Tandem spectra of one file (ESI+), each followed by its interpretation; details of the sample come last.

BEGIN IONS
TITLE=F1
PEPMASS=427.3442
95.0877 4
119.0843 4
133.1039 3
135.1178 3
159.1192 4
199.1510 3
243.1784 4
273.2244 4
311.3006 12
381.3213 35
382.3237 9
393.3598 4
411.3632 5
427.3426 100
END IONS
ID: Low-mass fragments fit 135.1178 C10H15+. No formula scored well. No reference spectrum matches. Retention 8.0 min.

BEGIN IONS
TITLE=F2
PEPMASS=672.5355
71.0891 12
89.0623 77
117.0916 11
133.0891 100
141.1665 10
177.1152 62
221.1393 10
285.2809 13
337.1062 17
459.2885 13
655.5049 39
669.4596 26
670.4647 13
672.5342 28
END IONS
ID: Best ion formula, uncertain: C38H74NO8+. A better scan would help confirm this. Retention 8.0 min.

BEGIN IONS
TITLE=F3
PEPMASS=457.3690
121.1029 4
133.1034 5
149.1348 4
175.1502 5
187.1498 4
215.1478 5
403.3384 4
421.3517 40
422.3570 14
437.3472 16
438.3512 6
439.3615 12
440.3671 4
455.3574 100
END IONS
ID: Tentative formulas, best first: C27H53O3S+ (72% of fragment height). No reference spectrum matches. Retention 8.1 min.

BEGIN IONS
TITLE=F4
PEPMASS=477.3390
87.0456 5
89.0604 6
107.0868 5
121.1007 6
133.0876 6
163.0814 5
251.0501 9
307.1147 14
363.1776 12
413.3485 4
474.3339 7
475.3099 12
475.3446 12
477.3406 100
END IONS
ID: Low-mass fragments fit 121.1007 C9H13+, 89.0604 C4H9O2+. Commonly read as 89.0604 (polyethylene glycol unit), though other structures fit. No formula scored well. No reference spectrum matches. Retention 8.1 min.

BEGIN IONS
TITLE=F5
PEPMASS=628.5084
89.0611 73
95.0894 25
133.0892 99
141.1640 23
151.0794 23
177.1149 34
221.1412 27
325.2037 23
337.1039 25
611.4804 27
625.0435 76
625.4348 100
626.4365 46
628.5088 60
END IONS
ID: Losses from the precursor: NH3 to 611.4804. Low-mass fragments fit 141.1640 C10H21+. No formula scored well. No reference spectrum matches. Retention 8.1 min.

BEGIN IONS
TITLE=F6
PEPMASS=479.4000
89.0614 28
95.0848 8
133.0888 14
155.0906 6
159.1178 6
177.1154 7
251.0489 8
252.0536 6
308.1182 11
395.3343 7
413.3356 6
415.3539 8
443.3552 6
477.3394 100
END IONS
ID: Low-mass fragments fit 159.1178 C12H15+, 95.0848 C7H11+. No formula scored well. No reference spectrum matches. Retention 8.1 min.

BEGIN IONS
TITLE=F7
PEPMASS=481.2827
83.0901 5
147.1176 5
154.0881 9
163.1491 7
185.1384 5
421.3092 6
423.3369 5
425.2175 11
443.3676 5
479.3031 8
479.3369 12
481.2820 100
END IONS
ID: Best ion formula, uncertain: C32H37N2O2+. A better scan would help confirm this. Retention 8.3 min.

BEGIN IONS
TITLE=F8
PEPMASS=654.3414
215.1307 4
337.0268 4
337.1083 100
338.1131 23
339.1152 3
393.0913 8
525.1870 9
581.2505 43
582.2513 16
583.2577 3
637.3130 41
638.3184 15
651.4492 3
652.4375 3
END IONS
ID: Tentative formulas, best first: C40H48NO7+ (72% of fragment height); C32H52N3O9S+ (77% of fragment height). If C40H48NO7+: fragments: 637.3130 C40H45O7+, 581.2505 C36H37O7+, 337.1083 C20H17O5+. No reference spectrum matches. Retention 8.3 min.

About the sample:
Species: Homo sapiens
MS platform: maXis
Preparation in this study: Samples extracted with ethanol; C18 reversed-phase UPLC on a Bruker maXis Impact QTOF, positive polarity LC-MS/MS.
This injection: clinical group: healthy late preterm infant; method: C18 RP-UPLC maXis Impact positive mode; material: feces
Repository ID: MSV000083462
